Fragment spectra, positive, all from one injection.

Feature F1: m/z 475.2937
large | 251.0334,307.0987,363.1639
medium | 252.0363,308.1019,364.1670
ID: Tentative composition C26H35N8O+. Another ion of the same compound would help confirm this. Some main peaks are unassigned, so the spectrum may be mixed. tR 344 s.

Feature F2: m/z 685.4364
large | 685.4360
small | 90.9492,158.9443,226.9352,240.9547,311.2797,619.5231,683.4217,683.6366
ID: Composition C42H63NaO4P+; not identified further. Another ion of the same compound would help confirm this. tR 492 s.

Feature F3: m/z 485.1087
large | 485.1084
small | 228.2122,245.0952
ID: Likely siloxane background ion. A better scan would help confirm this. tR 346 s.

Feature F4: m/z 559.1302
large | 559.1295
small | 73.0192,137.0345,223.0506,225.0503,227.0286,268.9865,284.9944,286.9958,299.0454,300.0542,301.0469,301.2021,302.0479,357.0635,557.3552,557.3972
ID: Tentative composition C26H25ClN6NaO3S+. A better scan would help confirm this. tR 374 s.
Possible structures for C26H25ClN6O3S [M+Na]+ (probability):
N#CCCN(C1CCCC1)S(=O)(=O)c1ccc(Nc2ncc3c(n2)-c2ccc(Cl)cc2NC(=O)C3)cc1, p=0.08
[C-]#[N+]CCN(C1CCCC1)S(=O)(=O)c1ccc(Nc2ncc3c(n2)-c2ccc(Cl)cc2NC(=O)C3)cc1, p=0.03
not listed, p=0.89

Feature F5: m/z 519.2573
large | 519.2582 [C27H34F3N4O3+ precursor]
medium | 517.3710
small | 175.0186,176.9944,177.0689 [C9H8FN3+•],181.0663,223.0785 [C10H9F2N4+],255.1130,271.1104 [C18H13N3+•],323.0949 [C14H13F2N4O3+],463.2979,517.2662,517.4447
ID: Tentative composition C27H34F3N4O3+. A better scan would help confirm this. tR 438 s.

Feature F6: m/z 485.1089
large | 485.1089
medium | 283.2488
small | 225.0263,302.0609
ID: Likely siloxane background ion. A better scan would help confirm this. tR 349 s.

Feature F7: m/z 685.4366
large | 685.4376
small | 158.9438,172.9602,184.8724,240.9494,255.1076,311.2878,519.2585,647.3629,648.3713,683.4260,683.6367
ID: Composition C42H63NaO4P+; not identified further. Another ion of the same compound would help confirm this. tR 460 s.

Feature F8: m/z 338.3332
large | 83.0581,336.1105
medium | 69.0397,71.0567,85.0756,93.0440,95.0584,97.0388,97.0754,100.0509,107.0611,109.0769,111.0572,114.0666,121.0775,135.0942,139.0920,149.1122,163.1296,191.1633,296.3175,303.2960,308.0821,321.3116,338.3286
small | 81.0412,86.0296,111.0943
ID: Precursor loses H2O + NH3 to 303.2960. Formula: undetermined. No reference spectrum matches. tR 408 s.

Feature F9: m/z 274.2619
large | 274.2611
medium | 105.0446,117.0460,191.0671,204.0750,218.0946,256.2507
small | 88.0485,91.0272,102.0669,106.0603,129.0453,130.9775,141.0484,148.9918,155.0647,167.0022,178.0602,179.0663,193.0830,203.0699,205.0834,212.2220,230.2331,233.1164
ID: Precursor loses H2O to 256.2507. Formula: undetermined. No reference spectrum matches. tR 255 s.

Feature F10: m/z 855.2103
large | 855.2100 [C42H40NaO18+ precursor]
medium | 355.0607
small | 158.9441,167.0401,216.9042,226.9368,240.9476,356.0696,357.0558,359.0226 [C11H12NaO12+],371.0924 [C23H15O5+],372.0874,437.1909 [C33H25O+],853.4747
ID: Tentative composition C42H40NaO18+. A better scan would help confirm this. tR 459 s.

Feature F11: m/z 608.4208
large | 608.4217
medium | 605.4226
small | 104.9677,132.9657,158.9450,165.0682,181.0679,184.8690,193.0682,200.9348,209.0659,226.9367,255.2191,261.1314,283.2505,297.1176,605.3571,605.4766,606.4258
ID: Tentative composition C31H64NO6P2+. A better scan would help confirm this. tR 472 s.

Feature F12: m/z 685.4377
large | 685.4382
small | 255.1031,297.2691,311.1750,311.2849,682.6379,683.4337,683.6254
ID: Tentative composition C42H63NaO4P+. A better scan would help confirm this. tR 397 s.

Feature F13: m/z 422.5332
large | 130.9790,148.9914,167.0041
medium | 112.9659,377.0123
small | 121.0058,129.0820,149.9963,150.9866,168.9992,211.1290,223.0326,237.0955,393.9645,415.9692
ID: Likely inorganic or metal-containing ion. tR 296 s.

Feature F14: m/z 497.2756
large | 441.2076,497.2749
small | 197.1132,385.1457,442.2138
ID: Tentative composition C26H34N8NaO+. A better scan would help confirm this. tR 341 s.

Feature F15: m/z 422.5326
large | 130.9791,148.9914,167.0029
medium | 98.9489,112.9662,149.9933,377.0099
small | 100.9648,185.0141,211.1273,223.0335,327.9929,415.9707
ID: Likely inorganic or metal-containing ion. tR 258 s.

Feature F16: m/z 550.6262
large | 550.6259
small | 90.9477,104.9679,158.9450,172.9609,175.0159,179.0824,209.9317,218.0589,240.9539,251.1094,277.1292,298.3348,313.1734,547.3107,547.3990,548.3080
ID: Likely inorganic or metal-containing ion. A better scan would help confirm this. tR 475 s.

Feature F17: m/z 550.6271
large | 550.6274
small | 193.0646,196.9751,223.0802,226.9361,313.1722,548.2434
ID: Likely inorganic or metal-containing ion. A better scan would help confirm this. tR 441 s.

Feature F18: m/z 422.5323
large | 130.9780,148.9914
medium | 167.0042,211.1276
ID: Likely inorganic or metal-containing ion. A better scan would help confirm this. tR 332 s.

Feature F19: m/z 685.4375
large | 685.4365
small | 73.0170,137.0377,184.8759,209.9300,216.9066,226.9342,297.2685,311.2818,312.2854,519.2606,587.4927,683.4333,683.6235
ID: Tentative composition C37H67O7P2+. A better scan would help confirm this. tR 427 s.

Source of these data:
Instrument: impact HD
Run type: pooled QC
Data set: Human Skin Microbiome Isolates
Accession: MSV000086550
